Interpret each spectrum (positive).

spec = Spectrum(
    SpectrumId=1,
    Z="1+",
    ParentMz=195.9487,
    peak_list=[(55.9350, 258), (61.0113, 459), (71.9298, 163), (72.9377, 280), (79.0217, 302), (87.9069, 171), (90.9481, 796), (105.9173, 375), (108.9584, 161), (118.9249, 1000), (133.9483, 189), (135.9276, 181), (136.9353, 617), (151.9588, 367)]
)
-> Reads as inorganic or metal-containing ion. Elutes at 1.7 min.

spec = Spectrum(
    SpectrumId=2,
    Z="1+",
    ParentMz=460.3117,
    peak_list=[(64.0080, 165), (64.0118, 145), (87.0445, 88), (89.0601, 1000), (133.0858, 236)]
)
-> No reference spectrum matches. Formula: undetermined. Low-mass fragments fit 89.0601 C4H9O2+, 87.0445 C4H7O2+. Elutes at 1.7 min.

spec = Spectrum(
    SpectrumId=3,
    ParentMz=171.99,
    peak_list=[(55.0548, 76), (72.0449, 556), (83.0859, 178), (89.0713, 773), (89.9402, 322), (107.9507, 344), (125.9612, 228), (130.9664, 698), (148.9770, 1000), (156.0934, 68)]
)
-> Reads as inorganic or metal-containing ion. Elutes at 1.7 min.

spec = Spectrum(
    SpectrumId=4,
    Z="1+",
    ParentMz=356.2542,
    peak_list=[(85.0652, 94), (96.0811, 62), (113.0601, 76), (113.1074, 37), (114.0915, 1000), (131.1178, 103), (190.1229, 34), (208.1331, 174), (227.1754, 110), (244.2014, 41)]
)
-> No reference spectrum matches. Formula: undetermined. Low-mass fragments fit 131.1178 C6H15N2O+, 114.0915 C6H12NO+, 113.0601 C6H9O2+, 96.0811 C6H10N+, 85.0652 C5H9O+. Elutes at 1.6 min.

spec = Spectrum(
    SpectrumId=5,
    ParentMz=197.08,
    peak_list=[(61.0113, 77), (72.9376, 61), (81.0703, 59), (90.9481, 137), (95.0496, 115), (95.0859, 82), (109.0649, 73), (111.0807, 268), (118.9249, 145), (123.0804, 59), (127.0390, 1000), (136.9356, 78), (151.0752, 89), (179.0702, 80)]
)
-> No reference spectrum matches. Formula: undetermined. Low-mass fragments fit 127.0390 C6H7O3+, 123.0804 C8H11O+, 111.0807 C7H11O+, 109.0649 C7H9O+, 95.0859 C7H11+, 95.0496 C6H7O+, 81.0703 C6H9+. Elutes at 1.6 min.

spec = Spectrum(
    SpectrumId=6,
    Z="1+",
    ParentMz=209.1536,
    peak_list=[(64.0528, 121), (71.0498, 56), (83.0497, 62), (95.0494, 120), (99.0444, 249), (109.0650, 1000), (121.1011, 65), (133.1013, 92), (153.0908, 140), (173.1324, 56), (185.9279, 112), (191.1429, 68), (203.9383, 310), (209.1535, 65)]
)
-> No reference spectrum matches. Formula: undetermined. Low-mass fragments fit 109.0650 C7H9O+, 99.0444 C5H7O2+, 95.0494 C6H7O+, 83.0497 C5H7O+, 71.0498 C4H7O+. Elutes at 1.7 min.

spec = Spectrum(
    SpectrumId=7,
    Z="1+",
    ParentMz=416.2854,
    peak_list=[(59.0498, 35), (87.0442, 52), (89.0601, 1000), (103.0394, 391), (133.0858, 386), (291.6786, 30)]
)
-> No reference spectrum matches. Formula: undetermined. Low-mass fragments fit 103.0394 C4H7O3+, 89.0601 C4H9O2+, 87.0442 C4H7O2+. Elutes at 1.6 min.

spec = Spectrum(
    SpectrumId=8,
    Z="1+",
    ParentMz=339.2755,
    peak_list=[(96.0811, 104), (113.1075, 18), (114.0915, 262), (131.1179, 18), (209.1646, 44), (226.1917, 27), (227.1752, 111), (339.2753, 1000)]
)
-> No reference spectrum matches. Formula: undetermined. Low-mass fragments fit 131.1179 C6H15N2O+, 114.0915 C6H12NO+, 113.1075 C6H13N2+, 96.0811 C6H10N+. Elutes at 1.4 min.

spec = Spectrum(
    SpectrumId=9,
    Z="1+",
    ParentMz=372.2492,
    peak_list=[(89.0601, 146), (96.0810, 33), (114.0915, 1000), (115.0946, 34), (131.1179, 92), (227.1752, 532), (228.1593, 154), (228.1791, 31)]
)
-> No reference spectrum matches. Formula: undetermined. Low-mass fragments fit 131.1179 C6H15N2O+, 114.0915 C6H12NO+, 89.0601 C4H9O2+. Elutes at 1.6 min.

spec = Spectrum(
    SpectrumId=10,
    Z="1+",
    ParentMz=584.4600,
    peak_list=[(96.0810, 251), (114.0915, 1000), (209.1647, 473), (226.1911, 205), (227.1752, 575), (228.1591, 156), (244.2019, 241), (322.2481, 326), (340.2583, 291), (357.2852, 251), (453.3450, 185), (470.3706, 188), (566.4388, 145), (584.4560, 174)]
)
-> Ion formula probably C30H59N6O5+. The selected precursor is its M+1 isotope peak. Elutes at 1.6 min.

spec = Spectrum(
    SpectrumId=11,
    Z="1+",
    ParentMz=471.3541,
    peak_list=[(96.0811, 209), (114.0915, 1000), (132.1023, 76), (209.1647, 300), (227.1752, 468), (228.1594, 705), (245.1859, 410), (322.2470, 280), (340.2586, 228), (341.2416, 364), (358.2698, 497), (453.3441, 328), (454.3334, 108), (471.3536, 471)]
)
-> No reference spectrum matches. Formula: undetermined. Low-mass fragments fit 132.1023 C6H14NO2+, 114.0915 C6H12NO+, 96.0811 C6H10N+. Elutes at 1.7 min.

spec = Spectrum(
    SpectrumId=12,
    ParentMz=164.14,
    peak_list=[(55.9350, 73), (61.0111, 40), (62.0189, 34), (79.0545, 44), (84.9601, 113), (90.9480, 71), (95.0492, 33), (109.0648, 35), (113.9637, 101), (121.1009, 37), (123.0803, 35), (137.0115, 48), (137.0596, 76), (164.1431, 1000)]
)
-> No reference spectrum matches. Formula: undetermined. Elutes at 1.8 min.

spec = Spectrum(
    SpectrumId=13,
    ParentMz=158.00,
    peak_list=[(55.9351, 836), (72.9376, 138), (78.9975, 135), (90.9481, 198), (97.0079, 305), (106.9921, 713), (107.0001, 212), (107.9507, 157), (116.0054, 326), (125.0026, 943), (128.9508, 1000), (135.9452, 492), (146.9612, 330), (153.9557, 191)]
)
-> Reads as inorganic or metal-containing ion. Elutes at 1.4 min.

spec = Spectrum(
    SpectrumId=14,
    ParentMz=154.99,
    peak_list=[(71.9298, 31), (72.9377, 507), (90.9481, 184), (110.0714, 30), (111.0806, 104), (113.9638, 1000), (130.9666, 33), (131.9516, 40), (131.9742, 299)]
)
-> Reads as inorganic or metal-containing ion. Elutes at 1.4 min.

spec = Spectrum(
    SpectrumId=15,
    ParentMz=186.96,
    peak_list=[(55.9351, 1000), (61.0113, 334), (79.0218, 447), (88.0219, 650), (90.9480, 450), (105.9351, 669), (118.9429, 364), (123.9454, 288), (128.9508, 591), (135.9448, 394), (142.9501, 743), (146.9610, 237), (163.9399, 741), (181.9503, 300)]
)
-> Reads as inorganic or metal-containing ion. Elutes at 1.5 min.

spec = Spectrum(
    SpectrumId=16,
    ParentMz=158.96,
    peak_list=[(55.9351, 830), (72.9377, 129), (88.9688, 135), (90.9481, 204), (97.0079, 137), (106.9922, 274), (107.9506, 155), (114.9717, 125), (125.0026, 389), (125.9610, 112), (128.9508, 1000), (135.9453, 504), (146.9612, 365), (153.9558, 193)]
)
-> Reads as inorganic or metal-containing ion. Elutes at 1.5 min.

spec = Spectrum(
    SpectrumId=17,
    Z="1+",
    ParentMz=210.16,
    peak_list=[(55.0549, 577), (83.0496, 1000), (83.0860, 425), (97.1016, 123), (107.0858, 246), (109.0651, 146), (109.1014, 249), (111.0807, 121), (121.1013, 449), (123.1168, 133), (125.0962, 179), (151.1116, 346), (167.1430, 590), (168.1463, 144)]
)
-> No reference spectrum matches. Formula: undetermined. Low-mass fragments fit 167.1430 C11H19O+, 151.1116 C10H15O+, 125.0962 C8H13O+, 123.1168 C9H15+, 111.0807 C7H11O+, 109.1014 C8H13+, 109.0651 C7H9O+, 107.0858 C8H11+, 97.1016 C7H13+, 83.0860 C6H11+, 83.0496 C5H7O+, 55.0549 C4H7+. Elutes at 1.6 min.

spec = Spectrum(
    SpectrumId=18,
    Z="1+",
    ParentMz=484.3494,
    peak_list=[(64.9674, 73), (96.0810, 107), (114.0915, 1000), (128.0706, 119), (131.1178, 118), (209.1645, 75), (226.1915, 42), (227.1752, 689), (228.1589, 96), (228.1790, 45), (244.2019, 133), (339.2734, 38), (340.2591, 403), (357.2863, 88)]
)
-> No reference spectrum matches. Formula: undetermined. Low-mass fragments fit 131.1178 C6H15N2O+, 128.0706 C6H10NO2+, 114.0915 C6H12NO+, 96.0810 C6H10N+. Elutes at 1.6 min.

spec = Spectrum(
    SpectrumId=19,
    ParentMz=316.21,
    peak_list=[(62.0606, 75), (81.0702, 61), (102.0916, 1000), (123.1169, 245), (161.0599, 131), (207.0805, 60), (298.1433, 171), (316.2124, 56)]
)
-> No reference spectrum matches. Formula: undetermined. Low-mass fragments fit 123.1169 C9H15+, 102.0916 C5H12NO+, 81.0702 C6H9+, 62.0606 C2H8NO+. Elutes at 1.5 min.

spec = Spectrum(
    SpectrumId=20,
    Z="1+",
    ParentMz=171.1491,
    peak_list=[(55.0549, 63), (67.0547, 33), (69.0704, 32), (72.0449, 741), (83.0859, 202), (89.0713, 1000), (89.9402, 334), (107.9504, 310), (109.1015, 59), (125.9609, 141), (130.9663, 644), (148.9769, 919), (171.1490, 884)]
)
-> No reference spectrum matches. Formula: undetermined. Low-mass fragments fit 109.1015 C8H13+, 89.0713 C3H9N2O+, 83.0859 C6H11+, 72.0449 C3H6NO+, 55.0549 C4H7+. Elutes at 1.7 min.

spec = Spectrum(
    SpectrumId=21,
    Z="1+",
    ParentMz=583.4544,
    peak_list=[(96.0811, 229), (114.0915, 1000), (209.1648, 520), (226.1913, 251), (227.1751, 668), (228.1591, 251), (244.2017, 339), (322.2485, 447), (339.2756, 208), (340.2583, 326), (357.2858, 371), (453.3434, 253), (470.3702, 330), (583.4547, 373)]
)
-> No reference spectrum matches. Formula: undetermined. Low-mass fragments fit 114.0915 C6H12NO+, 96.0811 C6H10N+. Elutes at 1.6 min.

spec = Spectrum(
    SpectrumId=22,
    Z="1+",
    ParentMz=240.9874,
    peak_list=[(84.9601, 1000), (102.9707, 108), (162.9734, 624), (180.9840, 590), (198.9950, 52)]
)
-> Reads as inorganic or metal-containing ion. Elutes at 1.5 min.

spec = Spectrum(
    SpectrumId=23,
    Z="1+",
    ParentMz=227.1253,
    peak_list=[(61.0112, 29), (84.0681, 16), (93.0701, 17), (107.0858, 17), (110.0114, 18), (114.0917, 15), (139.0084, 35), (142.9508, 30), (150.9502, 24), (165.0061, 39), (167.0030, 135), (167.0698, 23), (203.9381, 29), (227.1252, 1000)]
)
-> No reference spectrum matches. Formula: undetermined. Elutes at 1.5 min.

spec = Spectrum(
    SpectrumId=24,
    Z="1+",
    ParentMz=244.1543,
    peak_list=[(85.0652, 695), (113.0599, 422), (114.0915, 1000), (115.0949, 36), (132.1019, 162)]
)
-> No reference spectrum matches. Formula: undetermined. Low-mass fragments fit 132.1019 C6H14NO2+, 114.0915 C6H12NO+, 113.0599 C6H9O2+, 85.0652 C5H9O+. Elutes at 1.6 min.

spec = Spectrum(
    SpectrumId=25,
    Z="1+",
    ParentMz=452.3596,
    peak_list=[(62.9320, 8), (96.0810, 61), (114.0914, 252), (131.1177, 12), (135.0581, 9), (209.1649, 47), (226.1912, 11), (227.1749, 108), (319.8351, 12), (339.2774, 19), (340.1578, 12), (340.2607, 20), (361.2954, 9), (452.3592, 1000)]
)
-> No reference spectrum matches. Formula: undetermined. Low-mass fragments fit 114.0914 C6H12NO+, 96.0810 C6H10N+. Elutes at 1.7 min.

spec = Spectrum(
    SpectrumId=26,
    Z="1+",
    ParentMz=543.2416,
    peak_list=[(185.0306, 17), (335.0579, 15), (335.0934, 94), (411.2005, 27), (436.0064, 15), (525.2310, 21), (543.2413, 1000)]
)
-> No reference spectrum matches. Formula: undetermined. Elutes at 1.6 min.

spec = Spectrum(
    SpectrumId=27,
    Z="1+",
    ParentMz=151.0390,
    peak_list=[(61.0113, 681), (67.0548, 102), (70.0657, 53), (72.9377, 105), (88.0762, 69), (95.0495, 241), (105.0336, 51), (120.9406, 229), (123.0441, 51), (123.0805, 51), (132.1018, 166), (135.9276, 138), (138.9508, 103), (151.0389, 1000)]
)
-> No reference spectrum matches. Formula: undetermined. Low-mass fragments fit 123.0441 C7H7O2+, 95.0495 C6H7O+, 88.0762 C4H10NO+, 67.0548 C5H7+. Elutes at 1.8 min.

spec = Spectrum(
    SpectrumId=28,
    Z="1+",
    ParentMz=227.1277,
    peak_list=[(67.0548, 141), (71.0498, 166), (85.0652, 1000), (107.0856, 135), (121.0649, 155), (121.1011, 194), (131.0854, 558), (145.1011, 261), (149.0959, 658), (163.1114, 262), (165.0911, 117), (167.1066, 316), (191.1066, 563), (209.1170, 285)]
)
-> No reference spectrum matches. Formula: undetermined. Low-mass fragments fit 121.0649 C8H9O+, 107.0856 C8H11+, 85.0652 C5H9O+, 71.0498 C4H7O+, 67.0548 C5H7+. Elutes at 1.8 min.

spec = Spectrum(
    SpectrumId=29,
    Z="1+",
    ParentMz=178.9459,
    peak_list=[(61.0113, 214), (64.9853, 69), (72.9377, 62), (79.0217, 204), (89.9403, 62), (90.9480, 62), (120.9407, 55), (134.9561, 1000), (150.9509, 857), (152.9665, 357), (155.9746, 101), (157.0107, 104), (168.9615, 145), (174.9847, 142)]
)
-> Reads as inorganic or metal-containing ion. Elutes at 1.7 min.

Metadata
Organism or sample type: Euphorbiaceae
MS platform: Q-Exactive Plus
Preparation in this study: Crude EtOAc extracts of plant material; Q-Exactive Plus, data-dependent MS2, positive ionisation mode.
Setting: New Caledonia
Material: plant crude extract
Method: Q-Exactive Plus, ddMS2, positive mode
Extract: ethyl acetate
Dataset: New Caledonian Euphorbiaceae part1
MassIVE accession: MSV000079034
